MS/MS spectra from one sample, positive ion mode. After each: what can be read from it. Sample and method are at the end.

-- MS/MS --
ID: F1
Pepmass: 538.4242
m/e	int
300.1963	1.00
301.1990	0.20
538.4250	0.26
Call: Best ion formula, uncertain: C35H56NO3+. Eluted at 21.4 min.

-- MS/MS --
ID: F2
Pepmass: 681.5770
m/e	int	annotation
70.0644	0.20	C4H8N+
115.0861	1.00	C5H11N2O+
116.0702	0.20	C5H10NO2+
116.0886	0.05
133.0968	0.07	C5H13N2O2+
159.0762	0.05	C6H11N2O3+
333.2911	0.05
351.3009	0.07
352.2850	0.13	C24H36N2+•
369.3115	0.04
681.5762	0.45	precursor
Call: Tentatively CCCCCCCCCCCCCC(CC(=O)NC(CCCN)C(=O)O)OC(=O)CC(O)CCCCCCCC1CC1CCCCCC or a related isomer (C40H76N2O6, [M+H]+). Likely class: Carboxylic acids and derivatives. Eluted at 18.8 min.
Candidates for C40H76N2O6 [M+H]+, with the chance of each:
CCCCCCCCCCCCCC(CC(=O)NC(CCCN)C(=O)O)OC(=O)C(O)CCCCCCCCC1CC1CCCCCC: 0.30
CCCCCCCCCCCCCC(CC(=O)NC(CCCN)C(=O)O)OC(=O)CC(O)CCCCCCCC1CC1CCCCCC: 0.30
other: 0.40

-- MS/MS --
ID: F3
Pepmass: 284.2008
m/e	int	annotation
144.0800	0.08	C10H10N+
172.0752	0.05	C11H10NO+
173.0837	0.65	C11H11NO+•
174.0880	0.08
184.0753	0.11	C12H10NO+
186.0917	0.08	C12H12NO+ (C7H14 lost)
198.0920	0.09
284.2010	1.00	precursor
Call: Tentatively 3-methyl-2-[(E)-non-2-enyl]-1H-quinolin-4-one, CCCCCCC=CCc1[nH]c2ccccc2c(=O)c1C (C19H25NO, [M+H]+). Likely class: Quinolines and derivatives. Eluted at 19.6 min.
Candidates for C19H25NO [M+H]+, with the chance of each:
3-methyl-2-[(E)-non-2-enyl]-1H-quinolin-4-one, CCCCCCC=CCc1[nH]c2ccccc2c(=O)c1C: 0.62
2-methyl-3-[(Z)-non-2-enyl]-1H-quinolin-4-one, CCCCCCC=CCc1c(C)[nH]c2ccccc2c1=O: 0.06
other: 0.32

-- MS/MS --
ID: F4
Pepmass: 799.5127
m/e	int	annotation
281.2082	0.05	C15H30NaO3+
300.1959	0.06
302.2119	0.07
315.1056	0.36	C14H19O8+
316.1081	0.04
333.1179	0.04	C14H21O9+
507.4022	0.18	C31H55O5+
508.4072	0.04
653.4601	0.04
799.5170	1.00	precursor
Call: Likely formula C41H76O13 ([M+Na]+, ion C41H76NaO13+). Eluted at 18.0 min.

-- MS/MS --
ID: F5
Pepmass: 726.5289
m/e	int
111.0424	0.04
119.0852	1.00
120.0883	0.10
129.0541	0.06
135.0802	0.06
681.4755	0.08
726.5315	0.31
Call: Tentative formulas, best first: C44H72NO7+, score 0.72. If right, neutral C44H71NO7, [M+H]+. Assuming C44H72NO7+: main product ions: 135.0802 C9H11O+, 129.0541 C6H9O3+, 119.0852 C9H11+. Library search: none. Eluted at 20.1 min.

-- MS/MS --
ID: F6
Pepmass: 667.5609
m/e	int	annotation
70.0645	0.19	C4H8N+
115.0863	1.00	C5H11N2O+
116.0704	0.23	C5H10NO2+
116.0887	0.06
133.0970	0.08	C5H13N2O2+
141.0659	0.03
159.0761	0.05	C6H11N2O3+
333.2918	0.05
351.3016	0.06
352.2850	0.14	C24H36N2+•
369.3120	0.05
667.5616	0.77	precursor
Call: Likely formula C39H74N2O6 ([M+H]+, ion C39H75N2O6+). Likely class: Carboxylic acids and derivatives. Eluted at 17.9 min.
Candidates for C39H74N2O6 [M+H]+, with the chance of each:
CCCCCCC=CCCCCCCCC(O)CC(=O)OC(CCCCCCCCCCCCC)CC(=O)NC(CCCN)C(=O)O (in silico): 0.11
other: 0.89

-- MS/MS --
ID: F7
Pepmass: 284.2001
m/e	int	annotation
144.0809	0.11	C10H10N+
172.0747	0.04	C11H10NO+
173.0835	0.79	C11H11NO+•
174.0879	0.11
184.0755	0.11	C12H10NO+
186.0916	0.15	C12H12NO+ (C7H14 lost)
198.0913	0.09	C13H12NO+ (C6H14 lost)
212.1072	0.05	C14H14NO+ (C5H12 lost)
284.2009	1.00	precursor
Call: Tentatively 3-methyl-2-[(E)-non-2-enyl]-1H-quinolin-4-one, CCCCCCC=CCc1[nH]c2ccccc2c(=O)c1C (C19H25NO, [M+H]+). Likely class: Quinolines and derivatives. Eluted at 21.4 min.
Candidates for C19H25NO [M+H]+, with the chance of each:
3-methyl-2-[(E)-non-2-enyl]-1H-quinolin-4-one, CCCCCCC=CCc1[nH]c2ccccc2c(=O)c1C: 0.62
2-methyl-3-[(Z)-non-2-enyl]-1H-quinolin-4-one, CCCCCCC=CCc1c(C)[nH]c2ccccc2c1=O: 0.06
other: 0.32

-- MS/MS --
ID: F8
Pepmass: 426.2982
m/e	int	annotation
132.0441	0.10	C8H6NO+
158.0597	0.13	C10H8NO+
172.0760	0.07	C11H10NO+
184.0763	0.08
196.0752	0.06	C13H10NO+
198.0914	0.08	C13H12NO+
210.0920	0.12
211.0994	0.09
268.1694	1.00	C18H22NO+
269.1731	0.22
280.1694	0.10	C19H22NO+
281.1766	0.08
282.1859	0.10
294.1863	0.12
352.2635	0.82	C24H34NO+ (C3H6O2 lost)
353.2687	0.40
354.2747	0.08
379.2861	0.08
Call: Best ion formula, uncertain: C27H40NO3+. Eluted at 18.3 min.

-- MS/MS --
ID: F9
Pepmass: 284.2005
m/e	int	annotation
144.0795	0.07	C10H10N+
172.0757	0.05	C11H10NO+
173.0833	0.66	C11H11NO+•
174.0887	0.09
184.0748	0.08	C12H10NO+
186.0922	0.12
198.0915	0.07	C13H12NO+ (C6H14 lost)
284.2010	1.00	precursor
Call: Tentatively 3-methyl-2-[(E)-non-2-enyl]-1H-quinolin-4-one, CCCCCCC=CCc1[nH]c2ccccc2c(=O)c1C (C19H25NO, [M+H]+). Likely class: Quinolines and derivatives. Eluted at 20.7 min.
Candidates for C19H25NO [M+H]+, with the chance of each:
3-methyl-2-[(E)-non-2-enyl]-1H-quinolin-4-one, CCCCCCC=CCc1[nH]c2ccccc2c(=O)c1C: 0.62
2-methyl-3-[(Z)-non-2-enyl]-1H-quinolin-4-one, CCCCCCC=CCc1c(C)[nH]c2ccccc2c1=O: 0.06
other: 0.32

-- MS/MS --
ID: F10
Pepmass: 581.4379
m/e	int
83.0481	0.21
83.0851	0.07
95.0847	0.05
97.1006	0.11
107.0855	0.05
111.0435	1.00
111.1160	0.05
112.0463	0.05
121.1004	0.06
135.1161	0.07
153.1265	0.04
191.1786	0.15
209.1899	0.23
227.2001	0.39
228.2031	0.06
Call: Tentative formulas, best first: C32H62NaO7+, score 0.57. If right, neutral C32H62O7, [M+Na]+. Assuming C32H62NaO7+: peaks explained: 227.2001 C14H27O2+, 209.1899 C14H25O+, 191.1786 C14H23+, 153.1265 C10H17O+, 135.1161 C10H15+, 121.1004 C9H13+, 111.1160 C8H15+, 111.0435 C6H7O2+, 107.0855 C8H11+, 97.1006 C7H13+, 95.0847 C7H11+, 83.0851 C6H11+, 83.0481 C5H7O+. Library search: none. Eluted at 17.4 min.

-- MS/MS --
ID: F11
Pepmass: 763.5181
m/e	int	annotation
85.0279	0.20	C4H5O2+
111.0435	0.15	C6H7O2+
129.0541	0.25	C6H9O3+
147.0652	0.22	C6H11O4+
153.0549	0.09	C8H9O3+
171.0660	0.07
191.1791	0.36	C14H23+
201.0764	0.06
209.1897	0.48	C14H25O+
227.2006	0.47	C14H27O2+
239.0916	0.21	C12H15O5+
245.2111	0.19	C14H29O3+
257.1027	0.13
275.1131	0.15
293.1232	1.00	C12H21O8+
294.1275	0.12
471.4036	0.30	C28H55O5+
472.4075	0.10
Call: Tentatively CCCCCCCCCCCC(CC(=O)O)OC(=O)CC(CCCCCCCCCCC)OC1OC(C)C(O)C(O)C1OC1OC(C)C(O)C(O)C1O or a related isomer (C40H74O13, [M+H]+). Likely class: Fatty Acyls. Eluted at 17.5 min.
Candidates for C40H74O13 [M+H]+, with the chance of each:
CCCCCCCCCCCC(CC(=O)O)OC(=O)CC(CCCCCCCCCCC)OC1OC(C)C(O)C(O)C1OC1OC(C)C(O)C(O)C1O: 0.55
other: 0.45

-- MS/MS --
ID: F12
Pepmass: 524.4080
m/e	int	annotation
183.0673	0.10
184.0751	0.10	C12H10NO+
197.0825	0.03
198.0903	0.03
268.1697	1.00	C18H22NO+
269.1735	0.19
524.4088	0.07	precursor
Call: Best ion formula, uncertain: C34H54NO3+. Eluted at 19.4 min.

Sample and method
Sample origin: Burkholderia thailandensis
MS platform: impact II
Preparation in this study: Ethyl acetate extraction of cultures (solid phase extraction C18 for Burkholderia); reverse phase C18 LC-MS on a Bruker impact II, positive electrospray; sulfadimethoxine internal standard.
Material: bacterial culture extract
